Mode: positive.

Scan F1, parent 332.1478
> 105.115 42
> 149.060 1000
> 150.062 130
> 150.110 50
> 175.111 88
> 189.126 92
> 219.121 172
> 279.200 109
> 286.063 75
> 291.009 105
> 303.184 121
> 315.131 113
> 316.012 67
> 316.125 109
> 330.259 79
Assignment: Likely Diethylene glycol dibenzoate, O=C(OCCOCCOC(=O)c1ccccc1)c1ccccc1 (C18H18O5, [M+NH4]+). This scan alone may not settle the call. Observed at 0.9 min.
Ranked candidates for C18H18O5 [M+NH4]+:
  Diethylene glycol dibenzoate, O=C(OCCOCCOC(=O)c1ccccc1)c1ccccc1, p=73%
  none of these, p=27%
Peaks:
  189.126 C13H17O+
  175.111 C12H15O+
  149.060 C9H9O2+ (piece *CCOC(=O)c1ccccc1)

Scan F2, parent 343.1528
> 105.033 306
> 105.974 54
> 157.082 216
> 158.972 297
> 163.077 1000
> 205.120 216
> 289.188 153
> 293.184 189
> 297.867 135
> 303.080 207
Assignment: Likely Di(propylene glycol) dibenzoate, CC(COCC(C)OC(=O)c1ccccc1)OC(=O)c1ccccc1 (C20H22O5, [M+H]+). Much of the strong signal is not assigned to this ion. Observed at 1.0 min.

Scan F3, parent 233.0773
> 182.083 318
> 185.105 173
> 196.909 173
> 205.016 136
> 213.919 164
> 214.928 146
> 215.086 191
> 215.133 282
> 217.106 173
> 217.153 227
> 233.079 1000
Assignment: Tentative composition C11H14NaO4+. This scan alone may not settle the call. Much of the strong signal is not assigned to this ion. Observed at 1.4 min.

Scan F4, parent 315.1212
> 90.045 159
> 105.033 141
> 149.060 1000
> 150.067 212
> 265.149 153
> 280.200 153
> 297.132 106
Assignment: Likely Diethylene glycol dibenzoate, O=C(OCCOCCOC(=O)c1ccccc1)c1ccccc1 (C18H18O5, [M+H]+). Observed at 1.4 min.
Ranked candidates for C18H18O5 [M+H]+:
  Diethylene glycol dibenzoate, O=C(OCCOCCOC(=O)c1ccccc1)c1ccccc1, p=81%
  none of these, p=19%
Peaks:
  149.060 C9H9O2+ (piece *CCOC(=O)c1ccccc1)
  105.033 C7H5O+ benzoyl

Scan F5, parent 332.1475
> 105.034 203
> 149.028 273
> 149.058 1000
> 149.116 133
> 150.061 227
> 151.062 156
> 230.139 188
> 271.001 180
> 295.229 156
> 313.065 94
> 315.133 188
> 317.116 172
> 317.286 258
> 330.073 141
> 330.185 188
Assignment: The ion is C18H22NO5+. This scan alone may not settle the call. Observed at 1.5 min.

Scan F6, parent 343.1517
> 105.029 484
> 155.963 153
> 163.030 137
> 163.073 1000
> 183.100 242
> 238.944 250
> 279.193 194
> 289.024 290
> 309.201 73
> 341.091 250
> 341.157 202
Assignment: Tentative composition C20H23O5+. Much of the strong signal is not assigned to this ion. Observed at 1.5 min.

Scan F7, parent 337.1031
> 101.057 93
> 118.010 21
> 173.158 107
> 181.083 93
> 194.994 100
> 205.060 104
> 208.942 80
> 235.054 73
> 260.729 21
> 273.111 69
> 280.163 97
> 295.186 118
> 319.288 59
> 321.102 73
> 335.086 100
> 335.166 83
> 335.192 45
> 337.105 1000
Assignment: Tentative composition C18H18NaO5+. This ion alone may not settle the call. Observed at 1.7 min.

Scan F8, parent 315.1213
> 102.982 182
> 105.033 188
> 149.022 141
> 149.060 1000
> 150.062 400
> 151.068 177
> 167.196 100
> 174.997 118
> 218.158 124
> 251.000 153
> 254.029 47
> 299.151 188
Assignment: The ion is C18H19O5+. This scan alone may not settle the call. Observed at 2.0 min.

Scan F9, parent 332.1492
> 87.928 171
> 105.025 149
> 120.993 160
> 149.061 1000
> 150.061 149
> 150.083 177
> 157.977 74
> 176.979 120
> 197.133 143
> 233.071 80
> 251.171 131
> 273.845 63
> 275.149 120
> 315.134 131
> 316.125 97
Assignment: Tentative composition C18H22NO5+. This scan alone may not settle the call. Observed at 2.1 min.
Peaks:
  197.133 C15H17+
  149.061 C9H9O2+

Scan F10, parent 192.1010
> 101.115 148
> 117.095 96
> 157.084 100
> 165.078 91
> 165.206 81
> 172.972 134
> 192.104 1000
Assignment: Tentative composition C11H14NO2+. This scan alone may not settle the call. Observed at 2.3 min.

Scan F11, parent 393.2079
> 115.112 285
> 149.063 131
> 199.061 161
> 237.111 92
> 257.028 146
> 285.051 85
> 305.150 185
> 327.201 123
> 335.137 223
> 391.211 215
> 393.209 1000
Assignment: The ion is C16H34NaO9+. This ion alone may not settle the call. Observed at 2.5 min.

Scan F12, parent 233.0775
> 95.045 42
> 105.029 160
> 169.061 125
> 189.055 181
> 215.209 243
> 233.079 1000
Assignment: Tentative composition C11H14NaO4+. This ion alone may not settle the call. Observed at 2.5 min.

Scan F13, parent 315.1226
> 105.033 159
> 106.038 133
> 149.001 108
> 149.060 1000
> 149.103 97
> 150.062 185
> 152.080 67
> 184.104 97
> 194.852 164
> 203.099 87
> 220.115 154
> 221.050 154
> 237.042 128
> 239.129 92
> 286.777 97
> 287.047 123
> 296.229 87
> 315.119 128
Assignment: Tentatively Diethylene glycol dibenzoate, O=C(OCCOCCOC(=O)c1ccccc1)c1ccccc1 (C18H18O5, [M+H]+). Observed at 2.5 min.
Ranked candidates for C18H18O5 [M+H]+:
  Diethylene glycol dibenzoate, O=C(OCCOCCOC(=O)c1ccccc1)c1ccccc1, p=70%
  none of these, p=30%
Peaks:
  315.119 precursor
  149.060 C9H9O2+
  105.033 C7H5O+

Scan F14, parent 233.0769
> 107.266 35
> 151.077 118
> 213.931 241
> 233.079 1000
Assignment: Tentative composition C11H14NaO4+. This ion alone may not settle the call. Observed at 2.6 min.

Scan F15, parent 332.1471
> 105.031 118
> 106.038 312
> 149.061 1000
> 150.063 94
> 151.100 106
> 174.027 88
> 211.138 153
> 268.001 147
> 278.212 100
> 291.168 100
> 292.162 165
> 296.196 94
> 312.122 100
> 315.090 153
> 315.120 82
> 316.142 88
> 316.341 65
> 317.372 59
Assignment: Likely formula C18H18O5 ([M+NH4]+, ion C18H22NO5+). This scan alone may not settle the call. Observed at 2.6 min.
Ranked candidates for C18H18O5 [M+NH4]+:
  Diethylene glycol dibenzoate, O=C(OCCOCCOC(=O)c1ccccc1)c1ccccc1, p=32%
  none of these, p=68%
Peaks:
  315.120 C18H19O5+ (loss of NH3)
  149.061 C9H9O2+

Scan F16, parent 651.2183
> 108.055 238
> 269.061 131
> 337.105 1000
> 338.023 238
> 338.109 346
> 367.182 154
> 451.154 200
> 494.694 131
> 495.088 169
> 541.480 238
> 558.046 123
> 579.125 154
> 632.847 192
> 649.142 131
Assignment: Tentatively Diethylene glycol dibenzoate, O=C(OCCOCCOC(=O)c1ccccc1)c1ccccc1 (C18H18O5, [2M+Na]+). This ion alone may not settle the call. Observed at 2.6 min.
Peaks:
  579.125 C31H24NaO10+ (loss of C5H12)

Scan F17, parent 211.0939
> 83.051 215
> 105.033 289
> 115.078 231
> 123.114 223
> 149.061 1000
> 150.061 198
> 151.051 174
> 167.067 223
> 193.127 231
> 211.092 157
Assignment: Tentatively 2-(2-Hydroxyethoxy)ethyl benzoate, O=C(OCCOCCO)c1ccccc1 (C11H14O4, [M+H]+). Class: Benzene and substituted derivatives. This scan alone may not settle the call. Observed at 2.7 min.
Ranked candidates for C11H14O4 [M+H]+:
  2-(2-Hydroxyethoxy)ethyl benzoate, O=C(OCCOCCO)c1ccccc1, p=70%
  none of these, p=30%
Peaks:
  149.061 C9H9O2+ (loss of C2H6O2)
  105.033 C7H5O+
  83.051 C5H7O+

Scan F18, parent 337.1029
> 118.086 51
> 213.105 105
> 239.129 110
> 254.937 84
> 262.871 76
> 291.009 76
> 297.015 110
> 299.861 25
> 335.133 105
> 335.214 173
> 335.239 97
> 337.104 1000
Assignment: Tentative composition C18H18NaO5+. This ion alone may not settle the call. Observed at 2.8 min.

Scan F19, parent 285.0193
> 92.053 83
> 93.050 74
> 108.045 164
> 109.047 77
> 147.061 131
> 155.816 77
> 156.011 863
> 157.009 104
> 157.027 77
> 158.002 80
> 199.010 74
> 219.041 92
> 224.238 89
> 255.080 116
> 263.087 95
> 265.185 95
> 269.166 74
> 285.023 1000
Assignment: Tentatively Sulfachloropyridazine, Nc1ccc(S(=O)(=O)Nc2ccc(Cl)nn2)cc1 (C10H9ClN4O2S, [M+H]+). Class: Benzene and substituted derivatives. Observed at 2.8 min.
Ranked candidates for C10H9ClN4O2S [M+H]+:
  Sulfachloropyridazine, Nc1ccc(S(=O)(=O)Nc2ccc(Cl)nn2)cc1, p=56%
  Sulfaclozine, Nc1ccc(S(=O)(=O)Nc2cncc(Cl)n2)cc1, p=25%
  sulfachlorpyrazine, Nc1ccc(S(=O)(=O)Nc2cnc(Cl)cn2)cc1, p=4%
  none of these, p=15%
Peaks:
  285.023 precursor
  219.041 C10H8ClN4+ (loss of H2O2S)
  199.010 C8H8ClN2S+ (loss of C2H2N2O2)
  157.027 C5H6ClN4+
  156.011 C6H6NO2S+
  108.045 C6H6NO+

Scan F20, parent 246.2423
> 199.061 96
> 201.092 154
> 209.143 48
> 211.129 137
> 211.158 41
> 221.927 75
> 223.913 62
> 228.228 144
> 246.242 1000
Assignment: Tentative composition C14H32NO2+. This scan alone may not settle the call. Observed at 4.0 min.

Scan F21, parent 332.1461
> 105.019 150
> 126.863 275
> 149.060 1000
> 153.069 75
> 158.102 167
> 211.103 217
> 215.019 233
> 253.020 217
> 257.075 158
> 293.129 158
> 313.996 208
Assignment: Tentative composition C18H22NO5+. This scan alone may not settle the call. Observed at 4.0 min.

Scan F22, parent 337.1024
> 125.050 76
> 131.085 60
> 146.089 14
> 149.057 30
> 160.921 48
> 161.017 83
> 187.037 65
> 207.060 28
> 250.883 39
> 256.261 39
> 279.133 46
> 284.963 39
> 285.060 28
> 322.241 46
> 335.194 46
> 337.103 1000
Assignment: Tentative composition C18H18NaO5+. This ion alone may not settle the call. Observed at 4.0 min.

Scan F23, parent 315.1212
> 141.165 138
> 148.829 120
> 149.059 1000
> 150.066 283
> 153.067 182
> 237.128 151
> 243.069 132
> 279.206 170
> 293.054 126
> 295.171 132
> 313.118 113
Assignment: Mass differences fit C6H10O5 to 153.067. Observed at 4.0 min.

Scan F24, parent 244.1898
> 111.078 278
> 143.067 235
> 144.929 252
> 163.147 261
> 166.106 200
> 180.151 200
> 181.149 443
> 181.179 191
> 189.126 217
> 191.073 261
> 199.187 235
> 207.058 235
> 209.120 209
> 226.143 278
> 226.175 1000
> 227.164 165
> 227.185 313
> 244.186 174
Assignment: Tentative composition C13H26NO3+. This scan alone may not settle the call. Much of the strong signal is not assigned to this ion. Observed at 4.1 min.

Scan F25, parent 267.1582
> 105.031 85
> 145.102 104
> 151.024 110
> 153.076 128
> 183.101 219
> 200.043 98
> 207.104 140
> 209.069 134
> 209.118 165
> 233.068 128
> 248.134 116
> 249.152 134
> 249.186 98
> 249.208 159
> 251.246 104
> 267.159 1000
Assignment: Tentative composition C15H23O4+. This scan alone may not settle the call. Observed at 4.2 min.

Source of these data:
Mass spectrometer: maXis
Sample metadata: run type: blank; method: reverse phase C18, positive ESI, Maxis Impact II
Project: Lululemon clothes study
Keywords: clothes, beauty
